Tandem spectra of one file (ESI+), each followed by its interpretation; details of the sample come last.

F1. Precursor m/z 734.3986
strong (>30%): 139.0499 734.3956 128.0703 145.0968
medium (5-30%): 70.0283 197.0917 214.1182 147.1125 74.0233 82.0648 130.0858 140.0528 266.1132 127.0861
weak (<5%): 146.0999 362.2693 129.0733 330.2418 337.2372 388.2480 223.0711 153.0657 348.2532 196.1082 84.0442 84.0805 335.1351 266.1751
Low-mass fragments fit 147.1125 C6H15N2O2+, 145.0968 C6H13N2O2+, 139.0499 C6H7N2O2+, 130.0858 C6H12NO2+, 128.0703 C6H10NO2+, 82.0648 C5H8N+, 74.0233 C2H4NO2+, 70.0283 C3H4NO+. RT 543 s.

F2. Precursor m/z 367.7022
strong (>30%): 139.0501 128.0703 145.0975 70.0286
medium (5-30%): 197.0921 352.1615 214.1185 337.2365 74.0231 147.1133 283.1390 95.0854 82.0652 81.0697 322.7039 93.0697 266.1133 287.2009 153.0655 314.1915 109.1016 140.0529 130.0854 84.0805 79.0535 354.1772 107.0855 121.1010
Low-mass fragments fit 153.0655 C7H9N2O2+, 145.0975 C6H13N2O2+, 139.0501 C6H7N2O2+, 128.0703 C6H10NO2+, 121.1010 C9H13+, 109.1016 C8H13+, 107.0855 C8H11+, 95.0854 C7H11+, 93.0697 C7H9+, 84.0805 C5H10N+, 82.0652 C5H8N+, 81.0697 C6H9+, 79.0535 C6H7+, 74.0231 C2H4NO2+, 70.0286 C3H4NO+. RT 543 s.

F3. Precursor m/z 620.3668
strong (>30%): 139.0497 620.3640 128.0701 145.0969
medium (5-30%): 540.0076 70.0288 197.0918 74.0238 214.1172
Low-mass fragments fit 145.0969 C6H13N2O2+, 139.0497 C6H7N2O2+, 74.0238 C2H4NO2+, 70.0288 C3H4NO+. Ranked ion formulas (unconfirmed): C29H55N3O9P+ (82% of fragment height). RT 569 s.

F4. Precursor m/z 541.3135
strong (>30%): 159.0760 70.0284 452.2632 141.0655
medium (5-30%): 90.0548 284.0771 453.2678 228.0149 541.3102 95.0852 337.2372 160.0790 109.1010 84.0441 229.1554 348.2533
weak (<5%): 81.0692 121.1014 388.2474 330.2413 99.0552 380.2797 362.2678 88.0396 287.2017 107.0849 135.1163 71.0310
Ion formula probably C27H45N2O9+. RT 574 s.
Peaks:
  m/z 70.0284 C3H4NO+
  m/z 81.0692 C6H9+
  m/z 84.0441 C4H6NO+
  m/z 90.0548 C3H8NO2+
  m/z 95.0852 C7H11+
  m/z 109.1010 C8H13+
  m/z 121.1014 C9H13+
  m/z 141.0655 C6H9N2O2+
  m/z 159.0760 C6H11N2O3+
  m/z 284.0771 C12H14NO7+
  m/z 337.2372 C20H33O4+
  m/z 348.2533 C21H34NO3+
  m/z 388.2474 C23H34NO4+
  m/z 452.2632 C24H38NO7+ (C3H7NO2 lost)
  m/z 541.3102 C27H45N2O9+ precursor

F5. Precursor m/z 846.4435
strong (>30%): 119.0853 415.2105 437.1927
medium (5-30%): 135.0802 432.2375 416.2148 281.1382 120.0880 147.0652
Ion formula probably C48H64NO12+. Another ion of the same compound would help confirm this. RT 580 s.
Peaks:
  m/z 119.0853 C9H11+
  m/z 135.0802 C9H11O+
  m/z 147.0652 C6H11O4+
  m/z 281.1382 C15H21O5+
  m/z 415.2105 C24H31O6+
  m/z 432.2375 C24H34NO6+

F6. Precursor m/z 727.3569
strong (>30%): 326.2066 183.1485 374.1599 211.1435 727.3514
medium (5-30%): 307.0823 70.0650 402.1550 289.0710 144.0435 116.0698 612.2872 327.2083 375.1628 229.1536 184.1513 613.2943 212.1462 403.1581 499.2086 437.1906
Low-mass fragments fit 116.0698 C5H10NO2+, 70.0650 C4H8N+. RT 584 s.

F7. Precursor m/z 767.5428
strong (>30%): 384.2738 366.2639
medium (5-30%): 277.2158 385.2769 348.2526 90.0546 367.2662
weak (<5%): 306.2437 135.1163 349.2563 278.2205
Ion formula probably C42H75N2O10+. RT 590 s.
Peaks:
  m/z 90.0546 C3H8NO2+
  m/z 277.2158 C18H29O2+
  m/z 348.2526 C21H34NO3+
  m/z 366.2639 C21H36NO4+
  m/z 384.2738 C21H38NO5+

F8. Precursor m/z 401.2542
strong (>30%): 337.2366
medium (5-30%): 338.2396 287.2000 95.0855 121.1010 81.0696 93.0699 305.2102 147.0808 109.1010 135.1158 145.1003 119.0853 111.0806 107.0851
Ion C21H37O7+, likely [M+H]+ of C21H36O7; structure open. RT 591 s.
Peaks:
  m/z 81.0696 C6H9+
  m/z 93.0699 C7H9+
  m/z 95.0855 C7H11+
  m/z 107.0851 C8H11+
  m/z 109.1010 C8H13+
  m/z 111.0806 C7H11O+
  m/z 119.0853 C9H11+
  m/z 121.1010 C9H13+
  m/z 135.1158 C10H15+
  m/z 145.1003 C11H13+
  m/z 147.0808 C10H11O+
  m/z 287.2000 C19H27O2+
  m/z 305.2102 C19H29O3+ (C2H8O4 lost)
  m/z 337.2366 C20H33O4+ (CH2O2 + H2O lost)

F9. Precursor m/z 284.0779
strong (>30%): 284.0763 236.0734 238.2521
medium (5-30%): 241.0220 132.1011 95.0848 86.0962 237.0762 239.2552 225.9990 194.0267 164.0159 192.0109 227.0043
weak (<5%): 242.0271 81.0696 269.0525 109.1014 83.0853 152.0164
Ion C13H18NO2S2+, likely [M+H]+ of C13H17NO2S2; structure open. RT 592 s.
Peaks:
  m/z 81.0696 C6H9+
  m/z 83.0853 C6H11+
  m/z 86.0962 C5H12N+
  m/z 95.0848 C7H11+
  m/z 109.1014 C8H13+
  m/z 132.1011 C6H14NO2+
  m/z 152.0164 C7H6NOS+
  m/z 164.0159 C8H6NOS+
  m/z 192.0109 C9H6NO2S+ (C4H12S lost)
  m/z 194.0267 C9H8NO2S+ (C4H10S lost)
  m/z 225.9990 C9H8NO2S2+ (C4H10 lost)
  m/z 236.0734 C12H14NO2S+ (CH4S lost)
  m/z 241.0220 C10H11NO2S2+•
  m/z 284.0763 C13H18NO2S2+ precursor

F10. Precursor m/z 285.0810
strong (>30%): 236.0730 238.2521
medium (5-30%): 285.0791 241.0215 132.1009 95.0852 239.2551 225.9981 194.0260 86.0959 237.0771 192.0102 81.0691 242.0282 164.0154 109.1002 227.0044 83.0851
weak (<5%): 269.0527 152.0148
Ion C13H18NO2S2+, likely [M+H]+ of C13H17NO2S2; structure open. The selected precursor is its M+1 isotope peak. RT 593 s.

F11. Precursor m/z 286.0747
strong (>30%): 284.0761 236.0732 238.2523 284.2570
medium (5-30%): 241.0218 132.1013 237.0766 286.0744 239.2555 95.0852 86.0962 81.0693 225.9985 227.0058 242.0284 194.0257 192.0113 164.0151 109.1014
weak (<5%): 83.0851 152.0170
Ion C13H18NO2S2+, likely [M+H]+ of C13H17NO2S2; structure open. The selected precursor is its M+2 isotope peak. RT 593 s.

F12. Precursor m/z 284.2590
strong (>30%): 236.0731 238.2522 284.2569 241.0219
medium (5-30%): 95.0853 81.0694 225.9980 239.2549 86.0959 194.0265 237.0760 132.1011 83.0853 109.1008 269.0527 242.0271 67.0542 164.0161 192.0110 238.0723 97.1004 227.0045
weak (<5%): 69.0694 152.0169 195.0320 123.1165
Ion C17H34NO2+, likely [M+H]+ of C17H33NO2; structure open. RT 593 s.

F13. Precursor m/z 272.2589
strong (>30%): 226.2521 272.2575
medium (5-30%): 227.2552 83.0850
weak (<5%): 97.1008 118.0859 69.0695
[M+H]+ of C16H33NO2; a weak lead is 2-aminohexadecanoic acid, CCCCCCCCCCCCCCC(N)C(=O)O or something close to it. Class: Carboxylic acids and derivatives. RT 602 s.
Peaks:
  m/z 83.0850 C6H11+
  m/z 226.2521 C15H32N+ (CH2O2 lost)
  m/z 272.2575 C16H34NO2+ precursor
Ranked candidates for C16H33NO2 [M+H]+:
  2-aminohexadecanoic acid, CCCCCCCCCCCCCCC(N)C(=O)O 53%
  other 47%

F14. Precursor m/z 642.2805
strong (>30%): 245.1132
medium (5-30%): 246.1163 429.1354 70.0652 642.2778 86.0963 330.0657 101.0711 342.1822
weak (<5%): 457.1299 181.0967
Low-mass fragments fit 101.0711 C4H9N2O+, 86.0963 C5H12N+, 70.0652 C4H8N+. RT 608 s.

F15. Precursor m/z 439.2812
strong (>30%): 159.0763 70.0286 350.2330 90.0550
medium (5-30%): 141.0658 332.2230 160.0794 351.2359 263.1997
Ion formula probably C23H39N2O6+. RT 609 s.
Peaks:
  m/z 70.0286 C3H4NO+
  m/z 90.0550 C3H8NO2+
  m/z 141.0658 C6H9N2O2+
  m/z 159.0763 C6H11N2O3+
  m/z 263.1997 C17H27O2+
  m/z 350.2330 C20H32NO4+ (C3H7NO2 lost)

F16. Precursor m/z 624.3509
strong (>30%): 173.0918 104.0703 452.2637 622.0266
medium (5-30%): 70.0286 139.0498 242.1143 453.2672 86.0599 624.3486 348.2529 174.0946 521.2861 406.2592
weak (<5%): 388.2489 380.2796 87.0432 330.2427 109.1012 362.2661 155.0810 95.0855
Low-mass fragments fit 173.0918 C7H13N2O3+, 139.0498 C6H7N2O2+, 104.0703 C4H10NO2+, 86.0599 C4H8NO+, 70.0286 C3H4NO+. RT 619 s.

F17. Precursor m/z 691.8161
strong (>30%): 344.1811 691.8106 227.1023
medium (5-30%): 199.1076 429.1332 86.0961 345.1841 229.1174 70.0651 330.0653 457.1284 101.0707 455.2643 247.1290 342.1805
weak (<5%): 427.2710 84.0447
Low-mass fragments fit 101.0707 C4H9N2O+, 86.0961 C5H12N+, 70.0651 C4H8N+. RT 627 s.

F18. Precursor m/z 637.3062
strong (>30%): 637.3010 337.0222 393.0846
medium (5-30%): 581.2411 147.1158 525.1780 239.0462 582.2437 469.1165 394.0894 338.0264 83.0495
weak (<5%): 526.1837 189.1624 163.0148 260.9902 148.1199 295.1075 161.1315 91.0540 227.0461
Ion C33H51O8P2+, likely [M+H]+ of C33H50O8P2; structure open. Class: Organic phosphoric acids and derivatives. RT 919 s.
Peaks:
  m/z 83.0495 C5H7O+
  m/z 147.1158 C11H15+
  m/z 161.1315 C12H17+
  m/z 163.0148 C5H8O4P+
  m/z 239.0462 C11H12O4P+
  m/z 295.1075 C8H25O7P2+
  m/z 337.0222 C11H15O8P2+
  m/z 393.0846 C15H23O8P2+
  m/z 469.1165 C21H27O8P2+
  m/z 525.1780 C25H35O8P2+
  m/z 581.2411 C29H43O8P2+ (C4H8 lost)
  m/z 637.3010 C33H51O8P2+ precursor
Ranked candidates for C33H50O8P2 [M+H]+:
  CC(C)(C)c1ccc(OP2(=O)OCC3(CO2)COP(=O)(Oc2ccc(C(C)(C)C)cc2C(C)(C)C)OC3)c(C(C)(C)C)c1 48%
  other 52%

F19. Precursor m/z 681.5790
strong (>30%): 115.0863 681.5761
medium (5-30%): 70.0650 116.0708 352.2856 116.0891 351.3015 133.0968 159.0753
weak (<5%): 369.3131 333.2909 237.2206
[M+H]+ of C40H76N2O6; a weak lead is CCCCCCCCCCCCCC(CC(=O)NC(CCCN)C(=O)O)OC(=O)CC(O)CCCCCCCC1CC1CCCCCC or something close to it. Class: Carboxylic acids and derivatives. RT 993 s.
Peaks:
  m/z 70.0650 C4H8N+
  m/z 115.0863 C5H11N2O+
  m/z 116.0708 C5H10NO2+
  m/z 133.0968 C5H13N2O2+
  m/z 159.0753 C6H11N2O3+
  m/z 333.2909 C21H37N2O+
  m/z 351.3015 C21H39N2O2+
  m/z 352.2856 C21H38NO3+
  m/z 369.3131 C26H41O+
  m/z 681.5761 C40H77N2O6+ precursor
Ranked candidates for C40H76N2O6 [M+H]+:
  CCCCCCCCCCCCCC(CC(=O)NC(CCCN)C(=O)O)OC(=O)C(O)CCCCCCCCC1CC1CCCCCC 30%
  CCCCCCCCCCCCCC(CC(=O)NC(CCCN)C(=O)O)OC(=O)CC(O)CCCCCCCC1CC1CCCCCC 30%
  other 40%

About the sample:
Species: Burkholderia
Mass spectrometer: impact
Preparation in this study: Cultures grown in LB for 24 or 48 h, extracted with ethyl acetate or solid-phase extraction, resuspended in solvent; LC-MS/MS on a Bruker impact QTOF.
Time: 48 h
Strain: Burkholderia cenocepacia C5424
Extract: solid-phase extraction
Medium: LB
Study: Burkholderia trimethoprim LB
